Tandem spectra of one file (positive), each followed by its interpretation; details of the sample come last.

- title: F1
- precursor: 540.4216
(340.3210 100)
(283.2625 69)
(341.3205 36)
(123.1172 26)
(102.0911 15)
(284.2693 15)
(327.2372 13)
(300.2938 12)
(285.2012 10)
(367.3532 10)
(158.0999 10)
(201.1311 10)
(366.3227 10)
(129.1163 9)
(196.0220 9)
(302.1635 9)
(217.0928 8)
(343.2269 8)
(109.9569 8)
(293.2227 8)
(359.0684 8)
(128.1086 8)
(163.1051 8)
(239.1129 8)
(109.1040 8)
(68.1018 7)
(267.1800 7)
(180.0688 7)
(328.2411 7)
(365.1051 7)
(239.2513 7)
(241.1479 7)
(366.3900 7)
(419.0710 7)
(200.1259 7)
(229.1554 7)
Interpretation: Best ion formula, uncertain: C31H58NO6+. This scan alone may not settle the call. Elutes at 7.5 min.
Assigned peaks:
- 367.3532: C24H47O2+
- 340.3210: C21H42NO2+
- 302.1635: C14H24NO6+
- 283.2625: C18H35O2+
- 267.1800: C12H27O6+
- 200.1259: C10H18NO3+
- 128.1086: C7H14NO+
- 123.1172: C9H15+
- 102.0911: C5H12NO+

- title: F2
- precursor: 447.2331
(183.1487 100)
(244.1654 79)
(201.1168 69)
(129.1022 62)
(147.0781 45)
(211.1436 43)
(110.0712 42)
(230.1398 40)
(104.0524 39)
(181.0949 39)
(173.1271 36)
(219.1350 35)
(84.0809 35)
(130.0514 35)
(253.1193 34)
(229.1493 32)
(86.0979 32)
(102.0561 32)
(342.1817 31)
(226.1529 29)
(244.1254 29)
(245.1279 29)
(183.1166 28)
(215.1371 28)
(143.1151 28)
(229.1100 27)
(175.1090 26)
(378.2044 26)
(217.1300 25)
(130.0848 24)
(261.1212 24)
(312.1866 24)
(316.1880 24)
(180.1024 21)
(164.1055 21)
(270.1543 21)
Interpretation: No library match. No confident formula. Small ions: 102.0561 C4H8NO2+, 86.0979 C5H12N+, 84.0809 C5H10N+. Possible markers: 86.0979 (leucine or isoleucine immonium), 84.0809 (lysine or pipecolate immonium). Elutes at 2.5 min.

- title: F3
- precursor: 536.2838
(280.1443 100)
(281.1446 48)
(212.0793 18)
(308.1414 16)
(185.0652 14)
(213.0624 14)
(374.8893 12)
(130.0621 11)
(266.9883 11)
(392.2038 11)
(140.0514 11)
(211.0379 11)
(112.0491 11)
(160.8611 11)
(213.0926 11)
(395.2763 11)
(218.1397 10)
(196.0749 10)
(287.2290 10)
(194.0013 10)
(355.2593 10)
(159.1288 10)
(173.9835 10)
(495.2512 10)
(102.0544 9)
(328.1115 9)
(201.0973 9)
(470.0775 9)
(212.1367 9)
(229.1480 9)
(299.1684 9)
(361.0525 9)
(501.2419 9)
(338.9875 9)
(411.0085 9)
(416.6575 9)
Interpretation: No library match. No confident formula. Small ions: 112.0491 C4H6N3O+, 102.0544 C4H8NO2+. Elutes at 6.3 min.

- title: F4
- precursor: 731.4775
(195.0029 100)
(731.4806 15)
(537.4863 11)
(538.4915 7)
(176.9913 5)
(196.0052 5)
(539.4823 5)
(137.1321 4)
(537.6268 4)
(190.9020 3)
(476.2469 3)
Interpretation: Best ion formula, uncertain: C37H73NaO10P+. Elutes at 10.2 min.
Assigned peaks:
- 731.4806: C37H73NaO10P+ (precursor)
- 195.0029: C3H9NaO6P+
- 176.9913: C3H7NaO5P+
- 137.1321: C10H17+

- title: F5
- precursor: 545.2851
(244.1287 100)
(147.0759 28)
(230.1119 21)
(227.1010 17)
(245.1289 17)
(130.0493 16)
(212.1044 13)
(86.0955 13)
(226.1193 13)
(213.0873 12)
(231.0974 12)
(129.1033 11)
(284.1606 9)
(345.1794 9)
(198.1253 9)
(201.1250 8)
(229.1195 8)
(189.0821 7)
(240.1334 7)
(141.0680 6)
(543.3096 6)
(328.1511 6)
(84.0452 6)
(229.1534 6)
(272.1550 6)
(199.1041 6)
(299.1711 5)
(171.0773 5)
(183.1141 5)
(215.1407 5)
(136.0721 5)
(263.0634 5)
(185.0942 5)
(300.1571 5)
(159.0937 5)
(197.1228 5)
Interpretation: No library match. No confident formula. Small ions: 86.0955 C5H12N+, 84.0452 C4H6NO+. Elutes at 2.1 min.

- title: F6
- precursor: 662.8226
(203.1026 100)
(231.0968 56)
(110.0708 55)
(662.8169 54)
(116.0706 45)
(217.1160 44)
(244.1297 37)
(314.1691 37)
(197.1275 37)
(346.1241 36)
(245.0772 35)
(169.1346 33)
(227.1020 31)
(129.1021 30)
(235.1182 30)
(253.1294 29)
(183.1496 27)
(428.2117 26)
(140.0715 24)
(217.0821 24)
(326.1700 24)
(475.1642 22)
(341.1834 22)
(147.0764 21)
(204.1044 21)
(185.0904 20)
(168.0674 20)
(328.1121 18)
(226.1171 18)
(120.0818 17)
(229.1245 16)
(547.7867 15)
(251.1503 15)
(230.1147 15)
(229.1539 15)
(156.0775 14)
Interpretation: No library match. No confident formula. Small ions: 116.0706 C5H10NO2+. Elutes at 3.0 min.

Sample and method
Source given for the study: environmental samples
Instrument: maXis
Study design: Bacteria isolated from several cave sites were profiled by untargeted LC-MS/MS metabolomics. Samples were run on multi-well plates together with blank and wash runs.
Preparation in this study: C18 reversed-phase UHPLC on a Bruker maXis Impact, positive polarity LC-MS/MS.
Setting: cave
Material: bacterial isolate
Study: Cave Bacteria Metabolic Profiling
MassIVE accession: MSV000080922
